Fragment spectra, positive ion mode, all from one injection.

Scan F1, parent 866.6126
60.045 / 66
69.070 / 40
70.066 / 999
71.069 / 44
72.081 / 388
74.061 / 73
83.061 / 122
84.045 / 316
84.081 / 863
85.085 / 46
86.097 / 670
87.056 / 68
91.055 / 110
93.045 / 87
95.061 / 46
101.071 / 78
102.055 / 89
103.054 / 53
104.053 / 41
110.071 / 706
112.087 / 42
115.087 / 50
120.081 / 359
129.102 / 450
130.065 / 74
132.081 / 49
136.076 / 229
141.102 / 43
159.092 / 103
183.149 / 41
Low-mass fragments fit 159.092 C10H11N2+, 130.065 C9H8N+, 120.081 C8H10N+, 115.087 C5H11N2O+, 110.071 C5H8N3+, 103.054 C8H7+, 102.055 C4H8NO2+, 101.071 C4H9N2O+, 93.045 C5H5N2+, 91.055 C7H7+, 87.056 C3H7N2O+, 86.097 C5H12N+, 84.081 C5H10N+, 84.045 C4H6NO+, 83.061 C4H7N2+, 74.061 C3H8NO+, 72.081 C4H10N+, 70.066 C4H8N+, 60.045 C2H6NO+. Possible markers: 120.081 (phenylalanine immonium), 110.071 (histidine immonium), 86.097 (leucine or isoleucine immonium). No formula scored well. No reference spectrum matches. Eluted at 6.0 min.

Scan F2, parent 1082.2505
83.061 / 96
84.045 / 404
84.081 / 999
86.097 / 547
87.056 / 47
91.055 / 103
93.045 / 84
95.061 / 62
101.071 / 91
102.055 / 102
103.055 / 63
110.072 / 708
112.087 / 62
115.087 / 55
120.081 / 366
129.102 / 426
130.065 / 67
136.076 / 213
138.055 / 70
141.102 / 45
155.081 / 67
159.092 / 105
Low-mass fragments fit 159.092 C10H11N2+, 130.065 C9H8N+, 120.081 C8H10N+, 115.087 C5H11N2O+, 110.072 C5H8N3+, 103.055 C8H7+, 102.055 C4H8NO2+, 101.071 C4H9N2O+, 95.061 C5H7N2+, 93.045 C5H5N2+, 91.055 C7H7+, 86.097 C5H12N+, 84.081 C5H10N+, 84.045 C4H6NO+, 83.061 C4H7N2+. Possible markers: 120.081 (phenylalanine immonium), 110.072 (histidine immonium), 86.097 (leucine or isoleucine immonium). No formula scored well. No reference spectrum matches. Eluted at 6.1 min.

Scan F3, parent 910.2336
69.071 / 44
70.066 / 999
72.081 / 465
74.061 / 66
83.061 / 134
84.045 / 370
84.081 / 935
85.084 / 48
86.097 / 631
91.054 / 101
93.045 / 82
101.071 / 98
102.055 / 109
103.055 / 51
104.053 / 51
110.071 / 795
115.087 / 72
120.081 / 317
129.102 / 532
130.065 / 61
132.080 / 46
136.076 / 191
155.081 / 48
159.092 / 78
Low-mass fragments fit 159.092 C10H11N2+, 130.065 C9H8N+, 120.081 C8H10N+, 115.087 C5H11N2O+, 110.071 C5H8N3+, 103.055 C8H7+, 102.055 C4H8NO2+, 101.071 C4H9N2O+, 93.045 C5H5N2+, 91.054 C7H7+, 86.097 C5H12N+, 84.081 C5H10N+, 84.045 C4H6NO+, 83.061 C4H7N2+, 74.061 C3H8NO+, 72.081 C4H10N+, 70.066 C4H8N+. Possible markers: 120.081 (phenylalanine immonium), 110.071 (histidine immonium), 86.097 (leucine or isoleucine immonium). No formula scored well. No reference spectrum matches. Eluted at 6.1 min.

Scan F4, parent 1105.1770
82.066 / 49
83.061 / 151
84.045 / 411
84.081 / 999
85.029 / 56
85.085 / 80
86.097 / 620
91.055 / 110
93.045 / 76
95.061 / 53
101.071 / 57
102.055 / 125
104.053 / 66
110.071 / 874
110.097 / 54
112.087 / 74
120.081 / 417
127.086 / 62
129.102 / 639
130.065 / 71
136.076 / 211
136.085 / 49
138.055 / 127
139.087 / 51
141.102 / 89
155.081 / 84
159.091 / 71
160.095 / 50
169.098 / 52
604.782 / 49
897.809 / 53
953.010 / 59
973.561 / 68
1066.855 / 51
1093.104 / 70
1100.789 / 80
Low-mass fragments fit 159.091 C10H11N2+, 139.087 C7H11N2O+, 130.065 C9H8N+, 120.081 C8H10N+, 110.097 C7H12N+, 110.071 C5H8N3+, 102.055 C4H8NO2+, 101.071 C4H9N2O+, 95.061 C5H7N2+, 93.045 C5H5N2+, 91.055 C7H7+, 86.097 C5H12N+, 85.029 C4H5O2+, 84.081 C5H10N+, 84.045 C4H6NO+, 83.061 C4H7N2+. Possible markers: 120.081 (phenylalanine immonium), 110.071 (histidine immonium), 86.097 (leucine or isoleucine immonium). No formula scored well. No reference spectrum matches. Eluted at 6.1 min.

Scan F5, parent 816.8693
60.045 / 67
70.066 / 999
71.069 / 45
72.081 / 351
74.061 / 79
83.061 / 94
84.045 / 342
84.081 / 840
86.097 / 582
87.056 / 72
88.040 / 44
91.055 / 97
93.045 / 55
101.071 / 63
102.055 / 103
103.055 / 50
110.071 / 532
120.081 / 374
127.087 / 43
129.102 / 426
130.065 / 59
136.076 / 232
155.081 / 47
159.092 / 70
Low-mass fragments fit 159.092 C10H11N2+, 130.065 C9H8N+, 120.081 C8H10N+, 110.071 C5H8N3+, 102.055 C4H8NO2+, 101.071 C4H9N2O+, 93.045 C5H5N2+, 91.055 C7H7+, 87.056 C3H7N2O+, 86.097 C5H12N+, 84.081 C5H10N+, 84.045 C4H6NO+, 83.061 C4H7N2+, 74.061 C3H8NO+, 72.081 C4H10N+, 70.066 C4H8N+, 60.045 C2H6NO+. Possible markers: 120.081 (phenylalanine immonium), 110.071 (histidine immonium), 86.097 (leucine or isoleucine immonium). No formula scored well. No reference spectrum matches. Eluted at 6.1 min.

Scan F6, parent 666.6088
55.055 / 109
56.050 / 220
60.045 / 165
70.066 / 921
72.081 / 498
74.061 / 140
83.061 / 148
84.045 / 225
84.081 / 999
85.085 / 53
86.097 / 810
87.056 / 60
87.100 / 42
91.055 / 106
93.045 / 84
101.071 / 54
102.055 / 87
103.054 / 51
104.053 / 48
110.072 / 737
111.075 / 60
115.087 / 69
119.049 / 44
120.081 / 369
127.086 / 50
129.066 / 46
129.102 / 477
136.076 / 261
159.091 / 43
Low-mass fragments fit 120.081 C8H10N+, 115.087 C5H11N2O+, 110.072 C5H8N3+, 103.054 C8H7+, 102.055 C4H8NO2+, 101.071 C4H9N2O+, 93.045 C5H5N2+, 91.055 C7H7+, 87.056 C3H7N2O+, 86.097 C5H12N+, 84.081 C5H10N+, 84.045 C4H6NO+, 83.061 C4H7N2+, 74.061 C3H8NO+, 72.081 C4H10N+, 70.066 C4H8N+, 60.045 C2H6NO+, 56.050 C3H6N+, 55.055 C4H7+. Possible markers: 120.081 (phenylalanine immonium), 110.072 (histidine immonium), 86.097 (leucine or isoleucine immonium). No formula scored well. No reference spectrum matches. Eluted at 6.1 min.

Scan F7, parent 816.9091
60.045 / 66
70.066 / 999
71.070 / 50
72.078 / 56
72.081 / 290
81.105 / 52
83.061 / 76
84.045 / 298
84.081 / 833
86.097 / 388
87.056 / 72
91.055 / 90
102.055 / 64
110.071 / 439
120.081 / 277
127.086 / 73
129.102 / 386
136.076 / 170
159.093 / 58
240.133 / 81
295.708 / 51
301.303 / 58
Low-mass fragments fit 136.076 C8H10NO+, 120.081 C8H10N+, 110.071 C5H8N3+, 102.055 C4H8NO2+, 91.055 C7H7+, 87.056 C3H7N2O+, 86.097 C5H12N+, 84.081 C5H10N+, 84.045 C4H6NO+, 83.061 C4H7N2+, 72.081 C4H10N+, 70.066 C4H8N+, 60.045 C2H6NO+. Possible markers: 136.076 (tyrosine immonium), 120.081 (phenylalanine immonium), 110.071 (histidine immonium). No formula scored well. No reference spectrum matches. Eluted at 6.2 min.

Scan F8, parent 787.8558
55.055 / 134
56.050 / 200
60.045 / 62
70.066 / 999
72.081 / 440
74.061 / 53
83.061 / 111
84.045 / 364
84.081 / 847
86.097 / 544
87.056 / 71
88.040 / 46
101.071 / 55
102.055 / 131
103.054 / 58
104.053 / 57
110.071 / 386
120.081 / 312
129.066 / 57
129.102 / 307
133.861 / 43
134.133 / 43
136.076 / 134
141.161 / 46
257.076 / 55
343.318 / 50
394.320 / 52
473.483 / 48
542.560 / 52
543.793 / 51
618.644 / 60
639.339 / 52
Low-mass fragments fit 129.066 C5H9N2O2+, 120.081 C8H10N+, 110.071 C5H8N3+, 103.054 C8H7+, 102.055 C4H8NO2+, 101.071 C4H9N2O+, 87.056 C3H7N2O+, 86.097 C5H12N+, 84.081 C5H10N+, 84.045 C4H6NO+, 83.061 C4H7N2+, 74.061 C3H8NO+, 72.081 C4H10N+, 70.066 C4H8N+, 60.045 C2H6NO+, 56.050 C3H6N+, 55.055 C4H7+. Possible markers: 120.081 (phenylalanine immonium), 110.071 (histidine immonium), 86.097 (leucine or isoleucine immonium). No formula scored well. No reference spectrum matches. Eluted at 6.2 min.

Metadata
Organism: Golden Syrian hamster
Mass spectrometer: Q Exactive Plus
Study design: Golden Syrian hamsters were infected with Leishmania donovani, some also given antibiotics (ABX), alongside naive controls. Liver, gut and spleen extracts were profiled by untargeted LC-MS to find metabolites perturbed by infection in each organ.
Health: infected with Leishmania donovani
Treatment: no antibiotics
Method: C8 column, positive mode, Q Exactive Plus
Material: spleen
Study: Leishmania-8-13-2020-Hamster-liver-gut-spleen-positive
